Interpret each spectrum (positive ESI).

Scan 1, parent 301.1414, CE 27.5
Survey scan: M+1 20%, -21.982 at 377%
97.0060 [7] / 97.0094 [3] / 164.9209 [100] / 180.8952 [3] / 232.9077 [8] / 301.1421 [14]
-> Composition C16H22NaO4+; not identified further. Another ion of the same compound would help confirm this. Much of the strong signal is not assigned to this ion. Retention time: 2.2 min.

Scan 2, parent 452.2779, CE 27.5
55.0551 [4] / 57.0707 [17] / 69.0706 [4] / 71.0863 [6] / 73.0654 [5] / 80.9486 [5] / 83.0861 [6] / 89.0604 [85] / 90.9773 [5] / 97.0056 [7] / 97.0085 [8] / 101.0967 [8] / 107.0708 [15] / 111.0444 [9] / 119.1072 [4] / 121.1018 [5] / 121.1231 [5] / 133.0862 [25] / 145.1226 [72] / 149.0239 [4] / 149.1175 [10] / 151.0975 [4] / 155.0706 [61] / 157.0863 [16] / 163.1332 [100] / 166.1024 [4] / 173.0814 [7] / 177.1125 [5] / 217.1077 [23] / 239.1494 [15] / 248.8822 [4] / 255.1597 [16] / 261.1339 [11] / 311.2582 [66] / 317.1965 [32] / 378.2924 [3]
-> Composition C21H43NO7P+; not identified further. Likely class: Glycerophospholipids. A better scan would help confirm this. Estimated probability 0.96. The spectrum may be mixed. Retention time: 2.2 min.
Annotated peaks: 311.2582: C19H35O3+ | 255.1597: C14H23O4+ | 177.1125: C8H17O4+ | 173.0814: C8H13O4+ | 163.1332: C8H19O3+ | 157.0863: C8H13O3+ | 155.0706: C8H11O3+ | 149.1175: C7H17O3+ | 149.0239: C8H5O3+ | 145.1226: C8H17O2+ | 133.0862: C6H13O3+ | 121.1018: C9H13+ | 111.0444: C6H7O2+ | 107.0708: C4H11O3+ | 101.0967: C6H13O+ | 97.0056: CH6O3P+ | 89.0604: C4H9O2+ | 83.0861: C6H11+ | 73.0654: C4H9O+ | 71.0863: C5H11+ | 69.0706: C5H9+ | 57.0707: C4H9+ | 55.0551: C4H7+

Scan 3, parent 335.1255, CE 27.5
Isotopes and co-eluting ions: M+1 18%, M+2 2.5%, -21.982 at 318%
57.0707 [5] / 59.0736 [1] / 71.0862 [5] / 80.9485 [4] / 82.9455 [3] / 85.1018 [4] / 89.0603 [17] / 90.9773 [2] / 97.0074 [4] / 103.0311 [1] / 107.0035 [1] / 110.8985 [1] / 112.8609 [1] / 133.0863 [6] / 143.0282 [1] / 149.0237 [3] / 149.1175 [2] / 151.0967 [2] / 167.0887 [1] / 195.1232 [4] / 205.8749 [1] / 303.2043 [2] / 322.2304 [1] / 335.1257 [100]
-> Likely Benzyl butyl phthalate, CCCCOC(=O)c1ccccc1C(=O)OCc1ccccc1 or a close isomer (C19H20O4, [M+Na]+). Likely class: Benzene and substituted derivatives. Another ion of the same compound would help confirm this. Estimated probability 0.77. Retention time: 2.2 min.
Annotated peaks: 335.1257: C19H20NaO4+ (precursor) | 149.0237: C8H5O3+ | 85.1018: C6H13+ | 71.0862: C5H11+ | 57.0707: C4H9+

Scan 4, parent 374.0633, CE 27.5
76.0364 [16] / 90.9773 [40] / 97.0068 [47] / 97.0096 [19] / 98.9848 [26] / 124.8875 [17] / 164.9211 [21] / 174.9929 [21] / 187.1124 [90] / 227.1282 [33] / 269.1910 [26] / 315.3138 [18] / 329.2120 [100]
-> Likely inorganic or metal-containing ion. A better scan would help confirm this. Estimated probability 0.78. The spectrum may be mixed. Retention time: 2.2 min.

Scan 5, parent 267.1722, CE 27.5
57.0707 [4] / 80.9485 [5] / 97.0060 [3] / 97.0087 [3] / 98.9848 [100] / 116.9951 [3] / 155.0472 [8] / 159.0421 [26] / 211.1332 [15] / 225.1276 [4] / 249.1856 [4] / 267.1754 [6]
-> Likely Tributyl phosphate, CCCCOP(=O)(OCCCC)OCCCC or a close isomer (C12H27O4P, [M+H]+). Likely class: Organic phosphoric acids and derivatives. Estimated probability 0.74. The spectrum may be mixed. Retention time: 2.2 min.
Structure candidates for C12H27O4P [M+H]+, most likely first: Tributyl phosphate, CCCCOP(=O)(OCCCC)OCCCC: 0.40 | Triisobutyl phosphate, CC(C)COP(=O)(OCC(C)C)OCC(C)C: 0.04 | none of these: 0.56
Annotated peaks: 267.1754: C12H28O4P+ (precursor) | 155.0472: C4H12O4P+ | 98.9848: H4O4P+ | 57.0707: C4H9+

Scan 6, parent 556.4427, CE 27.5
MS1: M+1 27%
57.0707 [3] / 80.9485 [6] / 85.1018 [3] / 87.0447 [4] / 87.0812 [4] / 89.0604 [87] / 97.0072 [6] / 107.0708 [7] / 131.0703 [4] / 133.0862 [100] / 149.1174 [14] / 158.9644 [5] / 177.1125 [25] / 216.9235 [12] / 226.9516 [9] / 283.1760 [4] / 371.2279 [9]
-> Tentatively Octaethylene glycol monododecyl ether, CCCCCCCCCCCCOCCOCCOCCOCCOCCOCCOCCOCCO or a related isomer (C28H58O9, [M+NH4]+). Likely class: Organooxygen compounds. Estimated probability 0.69. Retention time: 2.2 min.
Structure candidates for C28H58O9 [M+NH4]+, most likely first: Octaethylene glycol monododecyl ether, CCCCCCCCCCCCOCCOCCOCCOCCOCCOCCOCCOCCO: 0.69 | none of these: 0.31
Annotated peaks: 371.2279: C16H35O9+ | 177.1125: C8H17O4+ | 149.1174: C7H17O3+ | 133.0862: C6H13O3+ | 107.0708: C4H11O3+ | 89.0604: C4H9O2+ | 87.0812: C5H11O+ | 87.0447: C4H7O2+

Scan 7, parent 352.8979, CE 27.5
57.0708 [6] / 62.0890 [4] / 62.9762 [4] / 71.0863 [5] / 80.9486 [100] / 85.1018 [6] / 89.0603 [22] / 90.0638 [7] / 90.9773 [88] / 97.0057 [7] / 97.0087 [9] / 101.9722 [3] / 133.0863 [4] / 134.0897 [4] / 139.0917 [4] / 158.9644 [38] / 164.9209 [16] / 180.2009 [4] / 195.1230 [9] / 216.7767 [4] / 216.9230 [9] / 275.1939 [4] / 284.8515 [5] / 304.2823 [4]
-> Likely inorganic or metal-containing ion. Estimated probability 0.80. The spectrum may be mixed. Retention time: 2.2 min.

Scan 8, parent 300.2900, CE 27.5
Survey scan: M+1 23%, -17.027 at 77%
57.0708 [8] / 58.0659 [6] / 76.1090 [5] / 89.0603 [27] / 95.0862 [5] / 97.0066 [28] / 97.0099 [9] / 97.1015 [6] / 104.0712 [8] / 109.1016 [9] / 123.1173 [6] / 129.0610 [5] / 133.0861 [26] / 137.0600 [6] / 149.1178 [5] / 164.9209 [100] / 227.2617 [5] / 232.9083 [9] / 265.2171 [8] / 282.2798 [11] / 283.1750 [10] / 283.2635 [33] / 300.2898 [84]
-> Tentative composition C18H38NO2+. Retention time: 2.1 min.

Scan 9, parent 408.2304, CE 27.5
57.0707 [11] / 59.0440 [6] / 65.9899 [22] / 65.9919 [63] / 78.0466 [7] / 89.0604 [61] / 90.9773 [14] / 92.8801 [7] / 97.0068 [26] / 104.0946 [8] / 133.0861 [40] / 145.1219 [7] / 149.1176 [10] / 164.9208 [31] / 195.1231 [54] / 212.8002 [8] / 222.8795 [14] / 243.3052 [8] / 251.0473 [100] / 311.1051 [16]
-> By mass alone: 149.1176 C7H17O3+, 133.0861 C6H13O3+, 89.0604 C4H9O2+. Commonly read as 133.0861 (polyethylene glycol unit), 89.0604 (polyethylene glycol unit), though other structures fit. No confident formula. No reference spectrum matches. The spectrum may be mixed. Retention time: 2.2 min.

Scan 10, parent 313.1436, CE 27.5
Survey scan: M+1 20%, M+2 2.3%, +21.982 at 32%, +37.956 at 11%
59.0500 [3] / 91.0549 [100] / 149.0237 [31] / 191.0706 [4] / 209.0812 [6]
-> Likely Benzyl butyl phthalate, CCCCOC(=O)c1ccccc1C(=O)OCc1ccccc1 or a close isomer (C19H20O4, [M+H]+). Likely class: Benzene and substituted derivatives. Estimated probability 0.83. Retention time: 2.2 min.
Structure candidates for C19H20O4 [M+H]+, most likely first: Benzyl butyl phthalate, CCCCOC(=O)c1ccccc1C(=O)OCc1ccccc1: 0.83 | none of these: 0.17
Annotated peaks: 209.0812: C11H13O4+ | 191.0706: C11H11O3+ | 149.0237: C8H5O3+ | 91.0549: C7H7+

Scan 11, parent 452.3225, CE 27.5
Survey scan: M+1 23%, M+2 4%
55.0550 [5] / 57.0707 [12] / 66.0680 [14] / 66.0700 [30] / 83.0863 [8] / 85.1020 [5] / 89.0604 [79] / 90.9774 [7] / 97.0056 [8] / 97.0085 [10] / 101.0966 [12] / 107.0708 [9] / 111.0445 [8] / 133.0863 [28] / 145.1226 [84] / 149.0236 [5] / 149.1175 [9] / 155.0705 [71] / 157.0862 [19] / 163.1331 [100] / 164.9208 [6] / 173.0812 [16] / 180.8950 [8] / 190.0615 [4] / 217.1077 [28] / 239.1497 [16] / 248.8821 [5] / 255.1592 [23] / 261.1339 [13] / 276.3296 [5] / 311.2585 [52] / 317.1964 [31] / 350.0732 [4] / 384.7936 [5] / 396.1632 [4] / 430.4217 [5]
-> [M+NH4]+ of C22H42O8; best candidate, uncertain: Bis[2-(2-butoxyethoxy)ethyl] hexandioate, CCCCOCCOCCOC(=O)CCCCC(=O)OCCOCCOCCCC. Estimated probability 0.69. Retention time: 2.2 min.
Structure candidates for C22H42O8 [M+NH4]+, most likely first: Bis[2-(2-butoxyethoxy)ethyl] hexandioate, CCCCOCCOCCOC(=O)CCCCC(=O)OCCOCCOCCCC: 0.69 | none of these: 0.31
Annotated peaks: 311.2585: C19H35O3+ | 239.1497: C10H23O6+ | 217.1077: C10H17O5+ | 173.0812: C8H13O4+ | 163.1331: C8H19O3+ | 157.0862: C8H13O3+ | 155.0705: C8H11O3+ | 149.1175: C7H17O3+ | 149.0236: C8H5O3+ | 145.1226: C8H17O2+ | 133.0863: C6H13O3+ | 111.0445: C6H7O2+ | 107.0708: C4H11O3+ | 101.0966: C6H13O+ | 89.0604: C4H9O2+ | 85.1020: C6H13+ | 83.0863: C6H11+ | 57.0707: C4H9+ | 55.0550: C4H7+

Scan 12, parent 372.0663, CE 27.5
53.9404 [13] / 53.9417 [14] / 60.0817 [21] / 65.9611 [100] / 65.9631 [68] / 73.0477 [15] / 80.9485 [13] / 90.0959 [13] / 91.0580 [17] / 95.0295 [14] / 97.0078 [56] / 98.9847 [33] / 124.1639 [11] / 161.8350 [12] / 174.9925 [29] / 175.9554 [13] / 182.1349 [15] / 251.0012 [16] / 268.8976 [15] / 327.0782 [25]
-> Likely inorganic or metal-containing ion. A better scan would help confirm this. Estimated probability 0.78. The spectrum may be mixed. Retention time: 2.2 min.

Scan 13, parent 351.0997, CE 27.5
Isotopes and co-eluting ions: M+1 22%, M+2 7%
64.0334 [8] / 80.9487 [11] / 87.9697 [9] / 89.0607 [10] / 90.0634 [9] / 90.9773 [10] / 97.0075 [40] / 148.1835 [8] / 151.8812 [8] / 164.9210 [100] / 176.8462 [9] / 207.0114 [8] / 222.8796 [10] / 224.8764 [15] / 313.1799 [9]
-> Composition C19H20KO4+; not identified further. Another ion of the same compound would help confirm this. Much of the strong signal is not assigned to this ion. Retention time: 2.2 min.

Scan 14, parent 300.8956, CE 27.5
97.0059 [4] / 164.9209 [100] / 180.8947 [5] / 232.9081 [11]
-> Likely inorganic or metal-containing ion. Estimated probability 0.80. The spectrum may be mixed. Retention time: 2.1 min.

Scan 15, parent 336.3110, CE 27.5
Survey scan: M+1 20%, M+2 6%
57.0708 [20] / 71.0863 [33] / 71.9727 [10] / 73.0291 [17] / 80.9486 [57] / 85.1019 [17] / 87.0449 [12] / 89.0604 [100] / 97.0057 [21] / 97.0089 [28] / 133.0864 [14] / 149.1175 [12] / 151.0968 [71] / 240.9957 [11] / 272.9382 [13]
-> Likely Triethylene Glycol Monododecyl Ether, CCCCCCCCCCCCOCCOCCOCCO or a close isomer (C18H38O4, [M+NH4]+). Likely class: Organooxygen compounds. Estimated probability 0.71. Retention time: 2.2 min.
Structure candidates for C18H38O4 [M+NH4]+, most likely first: Triethylene Glycol Monododecyl Ether, CCCCCCCCCCCCOCCOCCOCCO: 0.71 | 2-[2-(2-dodecan-2-yloxyethoxy)ethoxy]ethanol, CCCCCCCCCCC(C)OCCOCCOCCO: 0.05 | 2-[2-(2-dodecan-3-yloxyethoxy)ethoxy]ethanol, CCCCCCCCCC(CC)OCCOCCOCCO: 0.04 | none of these: 0.20
Annotated peaks: 151.0968: C6H15O4+ | 149.1175: C7H17O3+ | 87.0449: C4H7O2+ | 85.1019: C6H13+ | 73.0291: C3H5O2+ | 71.0863: C5H11+ | 57.0708: C4H9+

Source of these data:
Source: Homo sapiens
Mass spectrometer: Thermo Q Exactive Orbitrap
Preparation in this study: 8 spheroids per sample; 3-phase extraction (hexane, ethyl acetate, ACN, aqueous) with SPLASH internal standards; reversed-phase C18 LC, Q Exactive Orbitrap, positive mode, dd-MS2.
Extract: ACN phase
Method: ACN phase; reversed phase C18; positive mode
Time: day 12
Strain: TERT-hWA
Material: Adipocyte spheroids
Treatment: adipogenic differentiation cocktail
Data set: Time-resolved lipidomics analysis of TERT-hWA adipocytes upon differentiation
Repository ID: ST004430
